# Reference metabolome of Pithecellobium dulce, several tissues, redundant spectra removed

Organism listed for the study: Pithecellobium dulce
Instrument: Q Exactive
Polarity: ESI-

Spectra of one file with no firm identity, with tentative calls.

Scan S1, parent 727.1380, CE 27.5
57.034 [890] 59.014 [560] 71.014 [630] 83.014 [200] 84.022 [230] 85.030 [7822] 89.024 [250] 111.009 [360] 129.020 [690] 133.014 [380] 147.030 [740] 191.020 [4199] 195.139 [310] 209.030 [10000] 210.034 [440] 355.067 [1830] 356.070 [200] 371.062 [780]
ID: Likely formula C30H32O21 ([M-H]-, ion C30H31O21-).
Peak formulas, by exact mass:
57.034 C3H5O-
59.014 C2H3O2-
71.014 C3H3O2-
85.030 C4H5O2-
129.020 C5H5O4-
147.030 C5H7O5-
191.020 C6H7O7-
209.030 C6H9O8-
355.067 C15H15O10-
371.062 C15H15O11-

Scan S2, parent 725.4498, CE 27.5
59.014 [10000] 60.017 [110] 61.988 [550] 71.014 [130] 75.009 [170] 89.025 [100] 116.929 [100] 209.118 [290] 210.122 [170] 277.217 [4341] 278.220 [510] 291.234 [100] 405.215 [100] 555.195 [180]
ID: Low-mass fragments fit 59.014 C2H3O2-. Formula candidates: C38H66N2O9P- (90% of fragment height).

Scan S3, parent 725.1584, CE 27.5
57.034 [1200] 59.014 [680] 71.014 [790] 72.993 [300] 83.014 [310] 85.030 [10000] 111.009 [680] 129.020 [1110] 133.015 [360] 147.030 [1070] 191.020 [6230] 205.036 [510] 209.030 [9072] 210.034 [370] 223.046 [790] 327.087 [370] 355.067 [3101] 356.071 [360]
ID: Low-mass fragments fit 147.030 C5H7O5-, 129.020 C5H5O4-, 111.009 C5H3O3-, 85.030 C4H5O2-, 71.014 C3H3O2-, 59.014 C2H3O2-, 57.034 C3H5O-. Formula candidates: C31H33O20- (95% of fragment height).

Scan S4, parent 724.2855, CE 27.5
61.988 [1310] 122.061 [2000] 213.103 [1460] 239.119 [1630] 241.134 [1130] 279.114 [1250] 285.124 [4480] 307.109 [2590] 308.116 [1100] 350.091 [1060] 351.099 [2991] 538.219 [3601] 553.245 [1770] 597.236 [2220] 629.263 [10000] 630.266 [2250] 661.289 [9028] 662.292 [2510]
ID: Low-mass fragments fit 122.061 C7H8NO-.

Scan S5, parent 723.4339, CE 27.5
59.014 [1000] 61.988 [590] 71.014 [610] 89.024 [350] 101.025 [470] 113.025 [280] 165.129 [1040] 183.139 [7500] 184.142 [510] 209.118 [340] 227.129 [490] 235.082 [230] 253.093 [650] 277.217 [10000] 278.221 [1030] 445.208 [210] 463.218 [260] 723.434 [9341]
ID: Best ion formula, uncertain: C39H63O12-.
Peak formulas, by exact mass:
59.014 C2H3O2-
71.014 C3H3O2-
101.025 C4H5O3-
165.129 C11H17O-
183.139 C11H19O2-
227.129 C12H19O4-
253.093 C9H17O8-
277.217 C18H29O2-
723.434 C39H63O12- precursor

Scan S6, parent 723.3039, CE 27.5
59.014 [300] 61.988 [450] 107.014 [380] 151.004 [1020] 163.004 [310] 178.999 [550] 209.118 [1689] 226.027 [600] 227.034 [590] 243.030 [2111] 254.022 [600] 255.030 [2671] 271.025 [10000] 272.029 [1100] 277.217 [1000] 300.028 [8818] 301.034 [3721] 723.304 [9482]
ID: Likely CCC=CCC=CCC=CCCCCCCCC(=O)OCC1OC(Oc2c(-c3ccc(O)c(O)c3)oc3cc(O)cc(O)c3c2=O)C(O)C(O)C1O or a close isomer (C39H48O13, [M-H]-).
Peak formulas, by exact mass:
209.118 C12H17O3-
227.034 C13H7O4-
243.030 C13H7O5-
277.217 C18H29O2-
300.028 C15H8O7-•
723.304 C39H47O13- precursor
Candidates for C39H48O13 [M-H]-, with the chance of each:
CCC=CCC=CCC=CCCCCCCCC(=O)OCC1OC(Oc2c(-c3ccc(O)c(O)c3)oc3cc(O)cc(O)c3c2=O)C(O)C(O)C1O, p=0.72
not listed, p=0.28

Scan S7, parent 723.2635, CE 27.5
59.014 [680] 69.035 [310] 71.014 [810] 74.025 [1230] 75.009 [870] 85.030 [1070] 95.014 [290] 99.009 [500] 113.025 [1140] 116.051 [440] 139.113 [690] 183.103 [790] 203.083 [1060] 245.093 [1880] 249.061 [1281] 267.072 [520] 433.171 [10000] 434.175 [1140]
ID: Best ion formula, uncertain: C38H43O14-.
Peak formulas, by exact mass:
59.014 C2H3O2-
71.014 C3H3O2-
75.009 C2H3O3-
85.030 C4H5O2-
99.009 C4H3O3-
113.025 C5H5O3-
139.113 C9H15O-
183.103 C10H15O3-
249.061 C9H13O8-
267.072 C9H15O9-
433.171 C19H29O11-

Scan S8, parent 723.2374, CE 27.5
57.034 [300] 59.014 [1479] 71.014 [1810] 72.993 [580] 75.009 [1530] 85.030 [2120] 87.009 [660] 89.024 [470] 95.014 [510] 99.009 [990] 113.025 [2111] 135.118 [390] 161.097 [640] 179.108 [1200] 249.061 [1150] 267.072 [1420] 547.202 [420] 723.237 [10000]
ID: Low-mass fragments fit 135.118 C10H15-, 113.025 C5H5O3-, 99.009 C4H3O3-, 95.014 C5H3O2-, 89.024 C3H5O3-, 87.009 C3H3O3-, 85.030 C4H5O2-, 75.009 C2H3O3-, 72.993 C2HO3-, 71.014 C3H3O2-, 59.014 C2H3O2-, 57.034 C3H5O-. Formula candidates: C27H47O20S- (100% of fragment height); C36H39N2O14- (97% of fragment height).
